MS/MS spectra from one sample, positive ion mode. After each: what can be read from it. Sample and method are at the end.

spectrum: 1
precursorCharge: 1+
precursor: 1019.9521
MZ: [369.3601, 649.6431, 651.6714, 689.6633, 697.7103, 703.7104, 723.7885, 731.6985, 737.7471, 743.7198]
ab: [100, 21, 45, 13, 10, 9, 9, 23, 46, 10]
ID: Best ion formula, uncertain: C72H123O2+. This scan alone may not settle the call. Much of the strong signal is not assigned to this ion. tR 29.3 min.

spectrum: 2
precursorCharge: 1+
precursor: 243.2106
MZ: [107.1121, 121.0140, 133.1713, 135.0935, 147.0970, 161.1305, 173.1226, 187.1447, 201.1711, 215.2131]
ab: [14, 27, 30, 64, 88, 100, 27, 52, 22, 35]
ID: The ion is C18H27+. This scan alone may not settle the call. Much of the strong signal is not assigned to this ion. tR 29.3 min.

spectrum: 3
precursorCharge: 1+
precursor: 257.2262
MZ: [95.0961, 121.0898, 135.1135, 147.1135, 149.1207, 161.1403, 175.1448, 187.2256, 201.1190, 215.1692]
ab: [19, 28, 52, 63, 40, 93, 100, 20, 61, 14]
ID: The ion is C19H29+. This scan alone may not settle the call. Much of the strong signal is not assigned to this ion. tR 29.3 min.

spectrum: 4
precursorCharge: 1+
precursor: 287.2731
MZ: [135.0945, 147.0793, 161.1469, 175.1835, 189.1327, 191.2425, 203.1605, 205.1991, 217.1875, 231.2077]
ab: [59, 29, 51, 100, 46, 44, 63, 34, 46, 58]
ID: The ion is C21H35+. This scan alone may not settle the call. Much of the strong signal is not assigned to this ion. tR 29.4 min.

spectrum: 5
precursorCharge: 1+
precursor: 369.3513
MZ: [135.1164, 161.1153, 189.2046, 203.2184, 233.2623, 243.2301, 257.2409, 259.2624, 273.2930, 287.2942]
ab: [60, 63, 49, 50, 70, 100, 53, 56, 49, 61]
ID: Best ion formula, uncertain: C27H45+. This scan alone may not settle the call. Much of the strong signal is not assigned to this ion. tR 29.4 min.

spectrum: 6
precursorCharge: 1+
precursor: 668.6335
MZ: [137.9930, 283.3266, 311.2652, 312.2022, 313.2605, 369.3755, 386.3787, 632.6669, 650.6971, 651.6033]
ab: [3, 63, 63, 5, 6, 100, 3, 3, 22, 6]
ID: The ion is C45H82NO2+. This scan alone may not settle the call. Much of the strong signal is not assigned to this ion. tR 29.4 min.

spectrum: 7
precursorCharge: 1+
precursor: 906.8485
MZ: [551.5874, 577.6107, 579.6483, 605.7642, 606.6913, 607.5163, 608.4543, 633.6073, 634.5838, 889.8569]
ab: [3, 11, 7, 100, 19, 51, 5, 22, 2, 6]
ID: The ion is C57H112NO6+. This scan alone may not settle the call. tR 29.4 min.

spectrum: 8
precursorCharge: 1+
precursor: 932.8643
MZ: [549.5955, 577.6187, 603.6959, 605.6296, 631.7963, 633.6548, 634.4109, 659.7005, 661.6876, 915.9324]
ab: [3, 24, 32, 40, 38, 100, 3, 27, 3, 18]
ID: The ion is C59H114NO6+. tR 29.4 min.

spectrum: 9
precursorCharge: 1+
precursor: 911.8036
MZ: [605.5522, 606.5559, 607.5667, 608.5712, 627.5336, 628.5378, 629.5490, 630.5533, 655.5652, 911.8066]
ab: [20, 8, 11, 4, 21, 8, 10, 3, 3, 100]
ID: Ion C57H108NaO6+, likely [M+Na]+ of C57H108O6; structure open. tR 29.4 min.
Peaks:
911.8066: C57H108NaO6+ (precursor)
655.5652: C41H76NaO4+
627.5336: C39H72NaO4+
605.5522: C39H73O4+

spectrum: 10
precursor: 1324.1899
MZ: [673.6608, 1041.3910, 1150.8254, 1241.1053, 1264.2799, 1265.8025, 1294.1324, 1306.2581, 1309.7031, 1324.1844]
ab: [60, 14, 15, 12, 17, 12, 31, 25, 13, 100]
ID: Best ion formula, uncertain: C90H156NaO4+. This ion alone may not settle the call. tR 29.5 min.

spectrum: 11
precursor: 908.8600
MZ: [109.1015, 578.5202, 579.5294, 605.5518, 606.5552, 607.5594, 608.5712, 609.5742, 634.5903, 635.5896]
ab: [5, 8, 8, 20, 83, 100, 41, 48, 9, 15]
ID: Best ion formula, uncertain: C57H112NO6+. The selected precursor is its M+2 isotope peak. tR 29.5 min.

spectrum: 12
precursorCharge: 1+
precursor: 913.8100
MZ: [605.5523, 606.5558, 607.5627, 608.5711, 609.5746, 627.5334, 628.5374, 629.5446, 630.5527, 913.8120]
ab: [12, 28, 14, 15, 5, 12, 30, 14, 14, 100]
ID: Best ion formula, uncertain: C57H108NaO6+. The selected precursor is its M+2 isotope peak. tR 29.5 min.

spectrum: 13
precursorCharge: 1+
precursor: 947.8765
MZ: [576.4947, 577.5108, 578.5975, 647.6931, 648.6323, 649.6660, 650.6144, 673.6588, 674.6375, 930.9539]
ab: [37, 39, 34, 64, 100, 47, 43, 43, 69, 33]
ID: Best ion formula, uncertain: C59H115N2O6+. This scan alone may not settle the call. tR 29.5 min.

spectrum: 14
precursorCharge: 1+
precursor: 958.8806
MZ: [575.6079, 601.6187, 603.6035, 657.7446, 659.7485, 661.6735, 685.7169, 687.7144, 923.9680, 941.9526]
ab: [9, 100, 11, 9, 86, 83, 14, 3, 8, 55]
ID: Best ion formula, uncertain: C61H116NO6+. tR 29.6 min.

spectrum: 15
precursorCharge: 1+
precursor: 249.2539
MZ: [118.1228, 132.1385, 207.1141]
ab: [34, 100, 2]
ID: By mass alone: 132.1385 C7H18NO+, 118.1228 C6H16NO+. tR 29.8 min.

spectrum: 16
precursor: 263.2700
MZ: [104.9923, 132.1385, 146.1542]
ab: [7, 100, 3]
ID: Best ion formula, uncertain: C14H35N2O2+. tR 29.9 min.
Peaks:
132.1385: C7H18NO+

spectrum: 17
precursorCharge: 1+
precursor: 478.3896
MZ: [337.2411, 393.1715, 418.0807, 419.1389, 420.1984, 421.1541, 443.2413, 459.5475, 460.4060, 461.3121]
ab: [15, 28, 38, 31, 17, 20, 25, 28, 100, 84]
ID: Best ion formula, uncertain: C29H52NO4+. This scan alone may not settle the call. Much of the strong signal is not assigned to this ion. tR 29.9 min.

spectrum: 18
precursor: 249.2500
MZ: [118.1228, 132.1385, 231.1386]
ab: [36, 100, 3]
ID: No confident match or formula. tR 30.0 min.

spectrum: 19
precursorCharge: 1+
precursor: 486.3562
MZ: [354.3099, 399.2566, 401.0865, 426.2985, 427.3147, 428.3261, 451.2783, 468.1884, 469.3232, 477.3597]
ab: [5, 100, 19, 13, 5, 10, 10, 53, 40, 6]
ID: Best ion formula, uncertain: C30H48NO4+. This scan alone may not settle the call. tR 30.1 min.

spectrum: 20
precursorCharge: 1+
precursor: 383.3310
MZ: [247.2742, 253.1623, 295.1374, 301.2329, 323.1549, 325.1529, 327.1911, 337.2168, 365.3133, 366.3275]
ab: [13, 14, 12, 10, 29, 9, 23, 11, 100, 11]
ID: Best ion formula, uncertain: C27H43O+. This scan alone may not settle the call. Much of the strong signal is not assigned to this ion. tR 30.1 min.

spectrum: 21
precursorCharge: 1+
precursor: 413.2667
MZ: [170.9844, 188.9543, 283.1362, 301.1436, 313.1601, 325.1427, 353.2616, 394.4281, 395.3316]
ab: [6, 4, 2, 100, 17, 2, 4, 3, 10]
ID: Best ion formula, uncertain: C24H38NaO4+. This scan alone may not settle the call. tR 30.1 min.

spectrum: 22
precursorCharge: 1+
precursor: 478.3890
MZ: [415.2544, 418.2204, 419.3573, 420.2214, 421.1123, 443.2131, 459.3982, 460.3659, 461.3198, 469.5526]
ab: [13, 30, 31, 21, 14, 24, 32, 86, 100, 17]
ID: Best ion formula, uncertain: C29H52NO4+. This scan alone may not settle the call. Much of the strong signal is not assigned to this ion. tR 30.5 min.

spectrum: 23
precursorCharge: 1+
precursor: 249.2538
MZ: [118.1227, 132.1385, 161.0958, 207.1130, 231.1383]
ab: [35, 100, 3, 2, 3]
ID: By mass alone: 132.1385 C7H18NO+, 118.1227 C6H16NO+. tR 30.5 min.

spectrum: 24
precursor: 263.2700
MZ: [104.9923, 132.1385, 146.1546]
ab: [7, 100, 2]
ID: Best ion formula, uncertain: C14H35N2O2+. tR 30.6 min.
Peaks:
132.1385: C7H18NO+

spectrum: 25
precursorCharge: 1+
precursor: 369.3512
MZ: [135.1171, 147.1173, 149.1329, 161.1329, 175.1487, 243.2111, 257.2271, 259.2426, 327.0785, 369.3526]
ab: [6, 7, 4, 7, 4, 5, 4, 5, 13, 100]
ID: The ion is C27H45+. tR 30.7 min.
Peaks:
369.3526: C27H45+ (precursor)
259.2426: C19H31+
257.2271: C19H29+
243.2111: C18H27+
175.1487: C13H19+
161.1329: C12H17+
149.1329: C11H17+
147.1173: C11H15+
135.1171: C10H15+
Chance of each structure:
0.30 Cholesterol, CC(C)CCCC(C)C1CCC2C3CC=C4CC(O)CCC4(C)C3CCC12C as [M+H-H2O]+
0.09 5-beta-cholestan-3-beta,6-beta-diol, CC(C)CCCC(C)C1CCC2C3CC(O)C4CC(O)CCC4(C)C3CCC12C as [M+H-2H2O]+
0.04 CC(C)CCCC(C)C1CCC2C3CCC4CC(O)CC(O)C4(C)C3CCC12C as [M+H-2H2O]+
0.03 5beta-cholestane-3alpha,7alpha-diol, CC(C)CCCC(C)C1CCC2C3C(O)CC4CC(O)CCC4(C)C3CCC12C as [M+H-2H2O]+
0.54 other

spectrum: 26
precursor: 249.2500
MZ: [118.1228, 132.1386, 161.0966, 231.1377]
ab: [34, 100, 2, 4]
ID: No confident match or formula. tR 30.8 min.

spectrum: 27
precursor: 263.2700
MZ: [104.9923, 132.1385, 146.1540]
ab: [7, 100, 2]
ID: Best ion formula, uncertain: C14H35N2O2+. tR 31.0 min.
Peaks:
132.1385: C7H18NO+

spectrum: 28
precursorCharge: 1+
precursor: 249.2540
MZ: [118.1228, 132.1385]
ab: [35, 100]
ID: By mass alone: 132.1385 C7H18NO+, 118.1228 C6H16NO+. tR 31.1 min.

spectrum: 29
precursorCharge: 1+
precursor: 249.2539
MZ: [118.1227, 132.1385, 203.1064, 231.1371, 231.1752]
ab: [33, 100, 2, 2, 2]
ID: By mass alone: 132.1385 C7H18NO+, 118.1227 C6H16NO+. tR 31.5 min.

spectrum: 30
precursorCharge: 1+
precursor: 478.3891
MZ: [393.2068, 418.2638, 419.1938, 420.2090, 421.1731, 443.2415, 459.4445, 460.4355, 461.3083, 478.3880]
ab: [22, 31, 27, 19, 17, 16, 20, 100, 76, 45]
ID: Best ion formula, uncertain: C29H52NO4+. This scan alone may not settle the call. Much of the strong signal is not assigned to this ion. tR 32.0 min.

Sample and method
Acquired on: LTQ Velos ETD
Run type: pooled QC
Method: LC-MS/MS lipidomics positive mode
Study: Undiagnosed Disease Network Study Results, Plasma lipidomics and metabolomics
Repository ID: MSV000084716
